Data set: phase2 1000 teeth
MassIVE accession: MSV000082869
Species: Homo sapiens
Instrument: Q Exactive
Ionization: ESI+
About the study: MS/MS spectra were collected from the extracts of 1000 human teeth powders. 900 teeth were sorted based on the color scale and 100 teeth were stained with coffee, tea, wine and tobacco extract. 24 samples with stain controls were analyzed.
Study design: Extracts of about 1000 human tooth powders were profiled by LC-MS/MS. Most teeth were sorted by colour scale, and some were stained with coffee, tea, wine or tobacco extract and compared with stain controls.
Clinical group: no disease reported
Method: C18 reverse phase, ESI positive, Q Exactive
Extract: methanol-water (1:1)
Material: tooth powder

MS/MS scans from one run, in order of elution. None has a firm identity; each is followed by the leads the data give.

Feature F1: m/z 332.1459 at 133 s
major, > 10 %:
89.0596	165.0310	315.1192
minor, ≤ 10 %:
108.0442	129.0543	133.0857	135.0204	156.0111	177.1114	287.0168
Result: Ion formula probably C16H23NNaO5+. This ion alone may not settle the call.
Fragment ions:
  315.1192 C16H20NaO5+ (loss of NH3)
  133.0857 C6H13O3+ (loss of C10H10NNaO2)
  129.0543 C6H9O3+
  89.0596 C4H9O2+

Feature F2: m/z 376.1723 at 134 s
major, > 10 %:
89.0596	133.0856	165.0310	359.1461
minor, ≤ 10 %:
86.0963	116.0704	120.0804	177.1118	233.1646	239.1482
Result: Neutral losses: NH3 to 359.1461. By mass alone: 133.0856 C6H13O3+, 89.0596 C4H9O2+. Ranked ion formulas (unconfirmed): C18H27NNaO6+ (93% of fragment height); C15H31KNO7+ (96% of fragment height). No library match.

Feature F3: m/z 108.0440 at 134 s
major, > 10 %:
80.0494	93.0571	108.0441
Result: Ion formula C6H6NO+; adduct and structure open. A better scan would help confirm this.

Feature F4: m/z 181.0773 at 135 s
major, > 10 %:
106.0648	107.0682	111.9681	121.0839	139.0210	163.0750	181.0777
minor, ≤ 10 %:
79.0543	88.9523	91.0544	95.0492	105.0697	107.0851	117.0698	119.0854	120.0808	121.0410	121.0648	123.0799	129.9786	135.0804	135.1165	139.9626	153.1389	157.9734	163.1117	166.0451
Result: By mass alone: 119.0854 C9H11+, 117.0698 C9H9+, 107.0851 C8H11+, 106.0648 C7H8N+. No formula scored well. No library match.

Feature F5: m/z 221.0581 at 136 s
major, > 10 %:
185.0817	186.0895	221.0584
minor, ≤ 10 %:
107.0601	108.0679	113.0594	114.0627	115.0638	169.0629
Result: Ion formula probably C10H10ClN4+.
Chance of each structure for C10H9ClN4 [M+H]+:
  4-N-(6-chloropyridazin-3-yl)benzene-1,4-diamine, Nc1ccc(Nc2ccc(Cl)nn2)cc1: 12%
  Nc1ccc(Nc2nccc(Cl)n2)cc1 (in silico): 3%
  other: 85%
Fragment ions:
  221.0584 C10H10ClN4+ (precursor)
  186.0895 C10H10N4+•
  185.0817 C10H9N4+ (loss of HCl)

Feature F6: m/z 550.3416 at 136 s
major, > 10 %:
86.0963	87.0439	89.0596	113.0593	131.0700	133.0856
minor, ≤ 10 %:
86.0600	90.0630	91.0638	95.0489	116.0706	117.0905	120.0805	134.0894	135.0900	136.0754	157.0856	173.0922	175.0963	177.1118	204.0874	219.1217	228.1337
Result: Ion C23H52NO13+, likely [M+NH4]+ of C23H48O13; structure open.
Fragment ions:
  177.1118 C8H17O4+
  175.0963 C8H15O4+
  133.0856 C6H13O3+
  131.0700 C6H11O3+
  113.0593 C6H9O2+
  95.0489 C6H7O+
  89.0596 C4H9O2+
  87.0439 C4H7O2+

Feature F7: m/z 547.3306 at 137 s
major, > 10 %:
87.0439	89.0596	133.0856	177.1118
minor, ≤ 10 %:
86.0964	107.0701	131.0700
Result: Likely dodecaethylene glycol, OCCOCCOCCOCCOCCOCCOCCOCCOCCOCCOCCOCCO (C24H50O13, [M+H]+). Class: Organooxygen compounds.
Chance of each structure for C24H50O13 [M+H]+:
  dodecaethylene glycol, OCCOCCOCCOCCOCCOCCOCCOCCOCCOCCOCCOCCO: 84%
  other: 16%
Fragment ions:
  177.1118 C8H17O4+ from *CCOCCOCCOCCO
  133.0856 C6H13O3+ from *CCOCCOCCO
  89.0596 C4H9O2+ from *CCOCCO
  87.0439 C4H7O2+

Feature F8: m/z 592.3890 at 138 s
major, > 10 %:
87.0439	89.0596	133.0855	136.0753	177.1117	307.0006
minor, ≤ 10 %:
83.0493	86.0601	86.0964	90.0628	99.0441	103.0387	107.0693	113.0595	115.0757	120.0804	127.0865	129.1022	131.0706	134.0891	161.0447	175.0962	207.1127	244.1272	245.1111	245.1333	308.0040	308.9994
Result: Ion C26H58NO13+, likely [M+NH4]+ of C26H54O13; structure open. Class: Organooxygen compounds.
Chance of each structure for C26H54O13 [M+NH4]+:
  CCOCCOCCOCCOCCOCCOCCOCCOCCOCCOCCOCCOCCO: 30%
  OCCOCCOCCOCCOCCOCCCCOCCOCCOCCOCCOCCOCCO: 5%
  other: 65%
Fragment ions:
  177.1117 C8H17O4+
  133.0855 C6H13O3+
  103.0387 C4H7O3+
  89.0596 C4H9O2+
  87.0439 C4H7O2+
  83.0493 C5H7O+

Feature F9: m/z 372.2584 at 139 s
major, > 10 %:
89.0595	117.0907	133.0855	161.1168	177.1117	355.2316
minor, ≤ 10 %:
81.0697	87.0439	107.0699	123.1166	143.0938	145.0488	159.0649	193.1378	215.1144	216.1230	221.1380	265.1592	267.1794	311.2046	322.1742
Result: Likely CCOCCOCCOCCOCCOCCOCCOCCO (C16H34O8, [M+NH4]+). Class: Organooxygen compounds.
Chance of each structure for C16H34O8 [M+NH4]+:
  CCOCCOCCOCCOCCOCCOCCOCCO: 70%
  other: 30%
Fragment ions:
  355.2316 C16H35O8+ (loss of NH3)
  177.1117 C8H17O4+ (loss of C8H21NO4)
  161.1168 C8H17O3+ from *CCOCCOCCOCC
  133.0855 C6H13O3+
  117.0907 C6H13O2+ from *CCOCCOCC
  89.0595 C4H9O2+

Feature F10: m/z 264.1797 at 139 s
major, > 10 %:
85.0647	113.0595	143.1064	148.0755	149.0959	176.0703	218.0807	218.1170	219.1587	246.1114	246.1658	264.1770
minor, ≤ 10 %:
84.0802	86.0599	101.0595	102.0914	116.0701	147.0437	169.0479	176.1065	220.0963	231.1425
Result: Neutral losses: CH3NO to 219.1587. By mass alone: 143.1064 C8H15O2+, 102.0914 C5H12NO+, 101.0595 C5H9O2+, 86.0599 C4H8NO+, 85.0647 C5H9O+, 84.0802 C5H10N+. No formula scored well. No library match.

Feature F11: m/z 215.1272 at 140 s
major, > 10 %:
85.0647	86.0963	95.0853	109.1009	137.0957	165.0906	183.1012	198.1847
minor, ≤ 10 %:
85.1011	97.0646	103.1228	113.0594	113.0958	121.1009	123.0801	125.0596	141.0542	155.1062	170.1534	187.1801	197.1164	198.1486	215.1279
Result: Neutral losses: CH4O to 183.1012. By mass alone: 141.0542 C7H9O3+, 137.0957 C9H13O+, 109.1009 C8H13+, 97.0646 C6H9O+, 95.0853 C7H11+, 86.0963 C5H12N+, 85.0647 C5H9O+. No formula scored well. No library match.

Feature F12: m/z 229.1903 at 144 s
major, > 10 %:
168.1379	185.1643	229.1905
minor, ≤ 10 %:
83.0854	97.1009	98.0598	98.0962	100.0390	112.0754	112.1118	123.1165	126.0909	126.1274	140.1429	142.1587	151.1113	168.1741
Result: Ion C12H25N2O2+, likely [M+H]+ of C12H24N2O2; structure open.
Fragment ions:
  229.1905 C12H25N2O2+ (precursor)
  185.1643 C10H21N2O+ (loss of C2H4O)
  168.1379 C10H18NO+ (loss of C2H7NO)
  140.1429 C9H18N+ (loss of C3H7NO2)
  126.1274 C8H16N+ (loss of C4H9NO2)
  112.0754 C6H10NO+ (loss of C6H15NO)
  98.0962 C6H12N+ (loss of C6H13NO2)
  83.0854 C6H11+ (loss of C6H14N2O2)

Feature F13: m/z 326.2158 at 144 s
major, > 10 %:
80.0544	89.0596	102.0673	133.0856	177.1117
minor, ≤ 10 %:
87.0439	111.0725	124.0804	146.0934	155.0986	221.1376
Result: Ion C14H32NO7+, likely [M+NH4]+ of C14H28O7; structure open.
Chance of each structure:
  21-Crown-7, C1COCCOCCOCCOCCOCCOCCO1 as [M+NH4]+: 45%
  C=COCCOCCOCCOCCOCCOCCO as [M+NH4]+: 12%
  2-methyl-1,3,6,9,12,15,18-heptaoxacycloicosane, CC1OCCOCCOCCOCCOCCOCCO1 as [M+NH4]+: 7%
  NCCOCCOCCOCCOCCOCCOCCO as [M+H]+: 3%
  other: 33%
Fragment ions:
  177.1117 C8H17O4+ (loss of C6H15NO3)
  133.0856 C6H13O3+ (loss of C8H19NO4)
  89.0596 C4H9O2+
  87.0439 C4H7O2+

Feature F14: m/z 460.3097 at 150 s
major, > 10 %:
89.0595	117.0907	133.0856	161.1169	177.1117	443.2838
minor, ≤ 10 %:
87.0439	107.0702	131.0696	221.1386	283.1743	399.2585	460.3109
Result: Likely PEG-10EO, CCOCCOCCOCCOCCOCCOCCOCCOCCOCCO (C20H42O10, [M+NH4]+). Class: Organooxygen compounds.
Chance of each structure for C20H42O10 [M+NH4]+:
  PEG-10EO, CCOCCOCCOCCOCCOCCOCCOCCOCCOCCO: 73%
  other: 27%
Fragment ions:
  460.3109 C20H46NO10+ (precursor)
  443.2838 C20H43O10+ (loss of NH3)
  177.1117 C8H17O4+
  161.1169 C8H17O3+ from *CCOCCOCCOCC
  133.0856 C6H13O3+
  117.0907 C6H13O2+ from *CCOCCOCC
  89.0595 C4H9O2+
  87.0439 C4H7O2+

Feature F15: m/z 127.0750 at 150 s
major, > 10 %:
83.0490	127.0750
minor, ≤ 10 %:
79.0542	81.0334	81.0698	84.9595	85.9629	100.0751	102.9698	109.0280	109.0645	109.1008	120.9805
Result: Ion formula C7H11O2+; adduct and structure open. A better scan would help confirm this.
Chance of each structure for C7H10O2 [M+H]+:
  ethenyl 3-methylbut-2-enoate, C=COC(=O)C=C(C)C: 5%
  6-heptynoic acid, C#CCCCCC(=O)O: 5%
  other: 90%
Fragment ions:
  127.0750 C7H11O2+ (precursor)
  109.0645 C7H9O+ (loss of H2O)
  83.0490 C5H7O+ (loss of C2H4O)
  81.0698 C6H9+ (loss of CH2O2)

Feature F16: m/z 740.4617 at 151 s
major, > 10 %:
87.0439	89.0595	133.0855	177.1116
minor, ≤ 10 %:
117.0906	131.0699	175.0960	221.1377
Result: Likely HO-PEG16-OH, OCCOCCOCCOCCOCCOCCOCCOCCOCCOCCOCCOCCOCCOCCOCCOCCO (C32H66O17, [M+NH4]+). Class: Organooxygen compounds.
Chance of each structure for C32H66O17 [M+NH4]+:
  HO-PEG16-OH, OCCOCCOCCOCCOCCOCCOCCOCCOCCOCCOCCOCCOCCOCCOCCOCCO: 84%
  other: 16%
Fragment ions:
  177.1116 C8H17O4+ from *CCOCCOCCOCCO
  133.0855 C6H13O3+ from *CCOCCOCCO
  131.0699 C6H11O3+
  89.0595 C4H9O2+ from *CCOCCO
  87.0439 C4H7O2+

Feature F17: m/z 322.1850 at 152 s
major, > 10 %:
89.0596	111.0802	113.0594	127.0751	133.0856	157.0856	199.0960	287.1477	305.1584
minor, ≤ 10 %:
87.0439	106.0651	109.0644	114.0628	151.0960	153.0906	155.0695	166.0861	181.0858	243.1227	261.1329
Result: Ion C14H28NO7+, likely [M+NH4]+ of C14H24O7; structure open.
Fragment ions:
  305.1584 C14H25O7+ (loss of NH3)
  287.1477 C14H23O6+ (loss of H2O + NH3)
  261.1329 C12H21O6+ (loss of C2H7NO)
  166.0861 C9H12NO2+ (loss of C5H16O5)
  157.0856 C8H13O3+ (loss of C6H15NO4)
  151.0960 C6H15O4+ (loss of C8H13NO3)
  133.0856 C6H13O3+ (loss of C8H15NO4)
  127.0751 C7H11O2+ (loss of C7H17NO5)
  113.0594 C6H9O2+
  111.0802 C7H11O+
  89.0596 C4H9O2+
  87.0439 C4H7O2+

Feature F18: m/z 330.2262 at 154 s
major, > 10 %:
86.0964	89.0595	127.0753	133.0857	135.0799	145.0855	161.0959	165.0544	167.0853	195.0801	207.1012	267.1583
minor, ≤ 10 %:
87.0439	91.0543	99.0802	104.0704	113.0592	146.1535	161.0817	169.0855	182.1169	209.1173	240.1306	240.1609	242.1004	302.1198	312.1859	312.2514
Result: Ion formula probably C17H32NO5+.
Chance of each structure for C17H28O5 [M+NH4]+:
  Arteether, CCOC1OC2OC3(C)CCC4C(C)CCC(C1C)C24OO3: 26%
  other: 74%
Fragment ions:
  267.1583 C15H23O4+ (loss of C2H9NO)
  167.0853 C13H11+ (loss of C4H21NO5)
  165.0544 C9H9O3+ (loss of C8H23NO2)
  161.0959 C11H13O+ (loss of C6H19NO4)
  145.0855 C7H13O3+ (loss of C10H19NO2)
  135.0799 C9H11O+ (loss of C8H21NO4)
  127.0753 C7H11O2+
  113.0592 C6H9O2+
  104.0704 C4H10NO2+
  87.0439 C4H7O2+
  86.0964 C5H12N+

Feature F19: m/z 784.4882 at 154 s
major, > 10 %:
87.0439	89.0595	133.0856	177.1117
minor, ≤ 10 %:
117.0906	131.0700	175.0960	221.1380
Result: Likely HO-PEG17-OH, OCCOCCOCCOCCOCCOCCOCCOCCOCCOCCOCCOCCOCCOCCOCCOCCOCCO (C34H70O18, [M+NH4]+). Class: Organooxygen compounds.
Chance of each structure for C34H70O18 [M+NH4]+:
  HO-PEG17-OH, OCCOCCOCCOCCOCCOCCOCCOCCOCCOCCOCCOCCOCCOCCOCCOCCOCCO: 87%
  other: 13%
Fragment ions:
  177.1117 C8H17O4+ from *CCOCCOCCOCCO
  133.0856 C6H13O3+ from *CCOCCOCCO
  131.0700 C6H11O3+
  89.0595 C4H9O2+ from *CCOCCO
  87.0439 C4H7O2+
